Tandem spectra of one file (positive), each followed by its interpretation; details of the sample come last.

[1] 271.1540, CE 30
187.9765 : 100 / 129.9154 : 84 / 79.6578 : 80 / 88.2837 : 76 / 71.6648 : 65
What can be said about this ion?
Tentative composition C14H23O5+. Another ion of the same compound would help confirm this. Some main peaks are unassigned, so the spectrum may be mixed. The spectrum may be mixed. Retention 16.9 min.

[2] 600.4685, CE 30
89.0598 : 100 = C4H9O2+ / 133.0860 : 77 = C6H13O3+ / 138.9598 : 24 / 93.9998 : 24 / 100.0030 : 24
Which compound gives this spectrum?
Tentative composition C30H66NO10+. (p = 0.67). Retention 16.9 min.

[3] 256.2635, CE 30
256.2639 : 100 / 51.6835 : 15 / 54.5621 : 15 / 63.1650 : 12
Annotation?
Tentative composition C16H34NO+. Possibly formed in the source. Retention 16.9 min.

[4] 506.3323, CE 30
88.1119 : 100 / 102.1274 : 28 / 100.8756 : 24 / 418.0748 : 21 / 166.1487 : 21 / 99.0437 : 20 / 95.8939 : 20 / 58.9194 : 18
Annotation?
Tentative formulas, best first: C25H48NO9+ (46% of fragment height). If C25H48NO9+: peaks explained: 102.1274 C6H16N+, 99.0437 C5H7O2+, 88.1119 C5H14N+. The spectrum may be mixed. Retention 16.9 min.

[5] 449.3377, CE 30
59.0603 : 100 = C2H7N2+ / 88.1122 : 26 = C5H14N+ / 56.9673 : 17 / 410.1875 : 14 / 256.7842 : 14
What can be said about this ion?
Tentative composition C26H45N2O4+. This scan alone may not settle the call. (p = 0.71). Retention 16.9 min.

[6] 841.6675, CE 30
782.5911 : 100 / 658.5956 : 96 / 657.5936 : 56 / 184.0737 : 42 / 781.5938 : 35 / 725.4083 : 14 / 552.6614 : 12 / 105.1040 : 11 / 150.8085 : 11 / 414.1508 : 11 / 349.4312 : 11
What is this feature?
Tentatively the lipid SM 41:1;O3 (C46H93N2O7P, [M+Na]+). What was isolated is the M+2 isotope of that ion. (p = 0.59). Retention 16.9 min.

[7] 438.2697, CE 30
89.0596 : 100 = C4H9O2+ / 133.0859 : 97 = C6H13O3+ / 239.1489 : 93 = C10H23O6+ (C10H17NO3 lost) / 95.0187 : 39 / 50.9394 : 39 / 179.0693 : 39 = C10H11O3+ / 76.1013 : 33
Best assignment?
Tentative composition C20H40NO9+. Another ion of the same compound would help confirm this. (p = 0.59) The spectrum may be mixed. Retention 16.9 min.

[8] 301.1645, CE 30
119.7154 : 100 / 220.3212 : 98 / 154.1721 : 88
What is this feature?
Tentative composition C15H25O6+. Another ion of the same compound would help confirm this. Some main peaks are unassigned, so the spectrum may be mixed. Retention 16.9 min.

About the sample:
MS platform: Thermo Orbitrap ID-X Tribrid
Study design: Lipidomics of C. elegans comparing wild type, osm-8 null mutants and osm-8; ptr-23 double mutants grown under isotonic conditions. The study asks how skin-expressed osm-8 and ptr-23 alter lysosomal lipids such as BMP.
Method: positive mode lipidomics, C18
Run type: pooled QC
Sample: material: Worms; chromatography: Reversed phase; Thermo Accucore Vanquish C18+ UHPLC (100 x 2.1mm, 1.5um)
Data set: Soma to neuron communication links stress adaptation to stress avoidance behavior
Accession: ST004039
